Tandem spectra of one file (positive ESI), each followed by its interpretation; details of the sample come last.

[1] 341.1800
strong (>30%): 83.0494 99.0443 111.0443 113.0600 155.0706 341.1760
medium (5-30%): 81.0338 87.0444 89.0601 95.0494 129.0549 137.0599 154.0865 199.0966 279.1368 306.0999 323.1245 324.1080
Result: By mass alone: 155.0706 C8H11O3+, 154.0865 C8H12NO2+, 129.0549 C6H9O3+, 113.0600 C6H9O2+, 111.0443 C6H7O2+, 99.0443 C5H7O2+, 95.0494 C6H7O+, 89.0601 C4H9O2+, 87.0444 C4H7O2+, 83.0494 C5H7O+, 81.0338 C5H5O+. Ranked ion formulas (unconfirmed): C14H29O9+, score 0.10. RT = 110 s

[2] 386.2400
strong (>30%): 85.0287 [C4H5O2+] 87.0443 [C4H7O2+] 99.0443 [C5H7O2+] 111.0443 [C6H7O2+] 127.0393 [C6H7O3+] 155.0343 [C7H7O4+] 155.0706 [C8H11O3+] 341.1817 [C14H29O9+ (C2H7N lost)]
medium (5-30%): 81.0339 [C5H5O+] 83.0495 [C5H7O+] 89.0600 [C4H9O2+] 113.0600 [C6H9O2+] 129.0549 [C6H9O3+] 173.0451 [C7H9O5+] 173.0816 [C8H13O4+] 187.0611 [C8H11O5+] 351.1079 369.1220
Result: C16H36NO9+; most likely C16H32O9 as [M+NH4]+. No structure assigned. This scan alone may not settle the call. (p = 0.83). RT = 125 s

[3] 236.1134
strong (>30%): 159.0656 [C7H11O4+ (C2H7NO2 lost)]
weak (<5%): 86.0603 99.0443 111.0444 117.0548 121.0762 126.0554 138.0554 165.0911 176.1071 190.0884 218.1183
Result: Likely triacetin, CC(=O)OCC(COC(C)=O)OC(C)=O (C9H14O6, [M+NH4]+). (p = 0.79). RT = 100 s.
Ranked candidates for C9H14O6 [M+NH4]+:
triacetin, CC(=O)OCC(COC(C)=O)OC(C)=O, p=0.79
1,1-diacetyloxypropan-2-yl acetate, CC(=O)OC(C)C(OC(C)=O)OC(C)=O, p=0.04
not listed, p=0.17

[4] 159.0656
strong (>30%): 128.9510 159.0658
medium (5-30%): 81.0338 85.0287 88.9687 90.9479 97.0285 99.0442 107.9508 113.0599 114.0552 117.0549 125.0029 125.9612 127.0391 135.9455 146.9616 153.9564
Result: C7H11O4+; most likely C7H10O4 as [M+H]+. No structure assigned. RT = 111 s

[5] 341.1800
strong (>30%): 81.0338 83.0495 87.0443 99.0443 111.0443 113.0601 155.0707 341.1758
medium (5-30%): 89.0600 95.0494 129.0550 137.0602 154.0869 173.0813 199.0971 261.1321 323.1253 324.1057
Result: By mass alone: 173.0813 C8H13O4+, 155.0707 C8H11O3+, 154.0869 C8H12NO2+, 137.0602 C8H9O2+, 129.0550 C6H9O3+, 113.0601 C6H9O2+, 111.0443 C6H7O2+, 99.0443 C5H7O2+, 95.0494 C6H7O+, 89.0600 C4H9O2+, 87.0443 C4H7O2+, 83.0495 C5H7O+, 81.0338 C5H5O+. Ranked ion formulas (unconfirmed): C14H29O9+, score 0.11. RT = 116 s

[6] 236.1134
strong (>30%): 159.0656 [C7H11O4+ (C2H7NO2 lost)]
medium (5-30%): 86.0603
weak (<5%): 111.0443 117.0548 126.0555 138.0556 165.0912 218.1180 221.1052
Result: Likely triacetin, CC(=O)OCC(COC(C)=O)OC(C)=O (C9H14O6, [M+NH4]+). (p = 0.80). RT = 112 s.
Ranked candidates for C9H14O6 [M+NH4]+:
triacetin, CC(=O)OCC(COC(C)=O)OC(C)=O, p=0.80
1,1-diacetyloxypropan-2-yl acetate, CC(=O)OC(C)C(OC(C)=O)OC(C)=O, p=0.04
not listed, p=0.16

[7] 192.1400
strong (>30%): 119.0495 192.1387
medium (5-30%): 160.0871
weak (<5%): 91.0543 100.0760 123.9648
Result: By mass alone: 100.0760 C5H10NO+. RT = 95 s

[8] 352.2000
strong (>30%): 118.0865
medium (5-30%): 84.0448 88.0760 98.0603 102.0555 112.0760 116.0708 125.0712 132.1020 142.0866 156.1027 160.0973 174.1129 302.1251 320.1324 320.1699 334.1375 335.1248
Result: By mass alone: 174.1129 C8H16NO3+, 160.0973 C7H14NO3+, 142.0866 C7H12NO2+, 132.1020 C6H14NO2+, 125.0712 C6H9N2O+, 118.0865 C5H12NO2+, 116.0708 C5H10NO2+, 112.0760 C6H10NO+, 102.0555 C4H8NO2+, 98.0603 C5H8NO+, 88.0760 C4H10NO+, 84.0448 C4H6NO+. RT = 124 s

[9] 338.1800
strong (>30%): 130.0867 [C6H12NO2+] 146.0814 [C6H12NO3+] 306.1546 [C13H24NO7+ (CH4O lost)]
medium (5-30%): 84.0447 [C4H6NO+] 87.0442 [C4H7O2+] 88.0759 [C4H10NO+] 98.0602 [C5H8NO+] 101.0600 [C5H9O2+] 112.0761 [C6H10NO+] 127.0393 [C6H7O3+] 128.0710 [C6H10NO2+] 144.1022 [C7H14NO2+] 160.0977 [C7H14NO3+] 204.1243 [C9H18NO4+] 274.1303 288.1452 [C13H22NO6+ (CH6O2 lost)] 320.1214 321.1096
Result: C14H28NO8+; most likely C14H27NO8 as [M+H]+. No structure assigned. (p = 0.85). RT = 104 s

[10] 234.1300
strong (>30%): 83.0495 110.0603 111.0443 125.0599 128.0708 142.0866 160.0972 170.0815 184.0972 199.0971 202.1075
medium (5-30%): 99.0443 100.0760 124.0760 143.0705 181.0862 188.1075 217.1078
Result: Unassigned. RT = 114 s

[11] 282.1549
strong (>30%): 97.0285 [C5H5O2+] 197.0810 [C10H13O4+ (CH11NO3 lost)] 215.0559 215.0912 [C10H15O5+ (CH9NO2 lost)]
medium (5-30%): 88.0759 109.0653 [C7H9O+] 127.0396 [C6H7O3+] 151.0765 [C9H11O2+] 169.0494 [C8H9O4+] 169.0871 [C9H13O3+] 179.0692 197.0459 233.1034 236.1294 246.1326 264.1232 264.1449 [C11H22NO6+ (H2O lost)] 265.1201
Result: Tentative composition C11H24NO7+. (p = 0.76). RT = 97 s

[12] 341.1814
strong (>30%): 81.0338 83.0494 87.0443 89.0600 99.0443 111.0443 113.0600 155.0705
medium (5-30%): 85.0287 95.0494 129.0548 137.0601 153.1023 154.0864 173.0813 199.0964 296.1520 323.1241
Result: By mass alone: 154.0864 C8H12NO2+, 153.1023 C8H13N2O+, 137.0601 C8H9O2+, 129.0548 C6H9O3+, 113.0600 C6H9O2+, 111.0443 C6H7O2+, 99.0443 C5H7O2+, 95.0494 C6H7O+, 89.0600 C4H9O2+, 87.0443 C4H7O2+, 85.0287 C4H5O2+, 83.0494 C5H7O+, 81.0338 C5H5O+. Ranked ion formulas (unconfirmed): C14H29O9+, score 0.45. RT = 122 s

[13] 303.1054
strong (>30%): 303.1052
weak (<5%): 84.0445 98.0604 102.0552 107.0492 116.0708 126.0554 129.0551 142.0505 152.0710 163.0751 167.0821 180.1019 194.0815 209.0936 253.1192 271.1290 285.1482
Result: Tentative composition C11H20NaO8+. Another ion of the same compound would help confirm this. RT = 112 s

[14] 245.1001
strong (>30%): 245.0994 [C9H18NaO6+ (precursor)]
medium (5-30%): 83.0495 [C5H7O+] 101.0600 [C5H9O2+] 111.0443 [C6H7O2+] 129.0549 [C6H9O3+]
weak (<5%): 75.0446 [C3H7O2+] 84.0809 85.0287 [C4H5O2+] 115.0393 [C5H7O3+] 116.0707 123.0920 125.0601 [C7H9O2+] 138.0552 151.0764 [C9H11O2+ (H7NaO4 lost)] 167.0704 [C9H11O3+ (H7NaO3 lost)] 169.0868 [C9H13O3+ (H5NaO3 lost)] 185.0745 187.0973 [C9H15O4+ (H3NaO2 lost)]
Result: C9H18NaO6+; most likely C9H18O6 as [M+Na]+. No structure assigned. This scan alone may not settle the call. (p = 0.78). RT = 97 s

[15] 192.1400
strong (>30%): 119.0494 [C8H7O+ (C4H11N lost)] 192.1387 [C12H18NO+ (precursor)]
medium (5-30%): 146.0968 [C10H12N+ (C2H6O lost)]
weak (<5%): 91.0543 100.0760 [C5H10NO+ (C7H8 lost)] 105.0700 109.0649 118.0655 119.0733 120.0811 [C8H10N+ (C4H8O lost)] 174.0917 174.1280 [C12H16N+ (H2O lost)]
Result: C12H18NO+; most likely C12H17NO as [M+H]+. No structure assigned. (p = 0.88). RT = 119 s.
Ranked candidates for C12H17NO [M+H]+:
DEET, CCN(CC)C(=O)c1cccc(C)c1, p=0.23
not listed, p=0.77

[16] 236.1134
strong (>30%): 159.0656 [C7H11O4+ (C2H7NO2 lost)]
medium (5-30%): 165.0914
weak (<5%): 86.0603 117.0551 121.0763 126.0551 138.0553 183.1022 218.1187
Result: Likely triacetin, CC(=O)OCC(COC(C)=O)OC(C)=O (C9H14O6, [M+NH4]+). (p = 0.80). RT = 106 s.
Ranked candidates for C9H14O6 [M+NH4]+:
triacetin, CC(=O)OCC(COC(C)=O)OC(C)=O, p=0.80
1,1-diacetyloxypropan-2-yl acetate, CC(=O)OC(C)C(OC(C)=O)OC(C)=O, p=0.04
not listed, p=0.16

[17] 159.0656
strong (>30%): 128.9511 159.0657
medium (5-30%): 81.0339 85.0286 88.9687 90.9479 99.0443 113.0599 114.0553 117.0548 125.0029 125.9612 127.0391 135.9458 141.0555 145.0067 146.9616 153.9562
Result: C7H11O4+; most likely C7H10O4 as [M+H]+. No structure assigned. RT = 123 s

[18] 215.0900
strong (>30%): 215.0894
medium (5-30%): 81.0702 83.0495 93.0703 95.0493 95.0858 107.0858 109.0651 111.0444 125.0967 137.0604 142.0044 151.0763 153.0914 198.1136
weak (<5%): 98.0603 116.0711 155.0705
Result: By mass alone: 155.0705 C8H11O3+, 153.0914 C9H13O2+, 125.0967 C8H13O+, 111.0444 C6H7O2+, 109.0651 C7H9O+, 107.0858 C8H11+, 98.0603 C5H8NO+, 95.0858 C7H11+, 95.0493 C6H7O+, 93.0703 C7H9+, 83.0495 C5H7O+, 81.0702 C6H9+. RT = 99 s

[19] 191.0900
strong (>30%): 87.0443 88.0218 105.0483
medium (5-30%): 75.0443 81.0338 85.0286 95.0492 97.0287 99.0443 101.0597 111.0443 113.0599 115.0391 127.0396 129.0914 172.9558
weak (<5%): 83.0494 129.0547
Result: By mass alone: 129.0914 C7H13O2+, 115.0391 C5H7O3+, 113.0599 C6H9O2+, 101.0597 C5H9O2+, 99.0443 C5H7O2+, 87.0443 C4H7O2+, 85.0286 C4H5O2+, 75.0443 C3H7O2+. RT = 104 s

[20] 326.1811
strong (>30%): 97.0287 [C5H5O2+] 127.0395 [C6H7O3+] 139.0394 [C7H7O3+] 194.1042 308.1189 309.1080 309.1398
medium (5-30%): 85.0287 [C4H5O2+] 87.0443 [C4H7O2+] 99.0443 [C5H7O2+] 111.0440 [C6H7O2+] 183.0671 199.0606 249.0964 [C10H17O7+ (C3H11NO lost)] 281.1133 291.0974 291.1283 308.1566
Result: Tentative composition C13H28NO8+. The call may need more than this one scan. (p = 0.66). RT = 105 s.
Ranked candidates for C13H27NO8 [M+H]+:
NC(=O)OCCOCCOCCOCCOCCOCCO, p=0.41
not listed, p=0.59

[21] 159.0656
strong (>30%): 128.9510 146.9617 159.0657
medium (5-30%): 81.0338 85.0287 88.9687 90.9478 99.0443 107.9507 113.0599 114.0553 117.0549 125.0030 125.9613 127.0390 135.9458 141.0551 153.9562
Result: Ion formula C7H11O4+; adduct and structure open. May be an in-source fragment. RT = 105 s

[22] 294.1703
strong (>30%): 294.1707 [C16H24NO4+ (precursor)]
medium (5-30%): 234.1493 [C14H20NO2+ (C2H4O2 lost)]
weak (<5%): 83.0494 [C5H7O+] 88.0757 [C4H10NO+] 111.0438 [C6H7O2+] 125.0602 [C7H9O2+] 126.0553 [C6H8NO2+] 138.0553 [C7H8NO2+] 140.1074 [C8H14NO+] 141.0552 [C7H9O3+] 152.0707 [C8H10NO2+] 157.0499 [C7H9O4+] 212.0926 [C10H14NO4+ (C6H10 lost)] 244.1189 262.1294 275.9890 276.1600 [C16H22NO3+ (H2O lost)] 277.1190
Result: Ion formula C16H24NO4+; adduct and structure open. This scan alone may not settle the call. (p = 0.97). RT = 112 s

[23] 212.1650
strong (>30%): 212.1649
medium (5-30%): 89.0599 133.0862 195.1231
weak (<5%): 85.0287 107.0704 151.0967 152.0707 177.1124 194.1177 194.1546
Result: Tentative composition C12H22NO2+. RT = 95 s

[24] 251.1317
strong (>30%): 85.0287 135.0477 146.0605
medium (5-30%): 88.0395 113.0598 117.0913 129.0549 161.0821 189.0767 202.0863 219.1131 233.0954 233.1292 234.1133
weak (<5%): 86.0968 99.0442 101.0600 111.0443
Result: By mass alone: 161.0821 C8H9N4+, 117.0913 C6H13O2+. RT = 114 s

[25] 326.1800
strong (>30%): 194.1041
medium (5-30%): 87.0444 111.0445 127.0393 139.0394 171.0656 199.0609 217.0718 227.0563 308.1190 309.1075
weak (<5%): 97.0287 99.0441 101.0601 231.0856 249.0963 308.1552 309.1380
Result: By mass alone: 139.0394 C7H7O3+, 127.0393 C6H7O3+, 111.0445 C6H7O2+, 87.0444 C4H7O2+. RT = 99 s

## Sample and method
Source given for the study: environmental samples
Acquired on: Q Exactive
Extract: solid-phase extraction (PPL)
Material: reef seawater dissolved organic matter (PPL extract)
Setting: coral reef, Moorea
Study: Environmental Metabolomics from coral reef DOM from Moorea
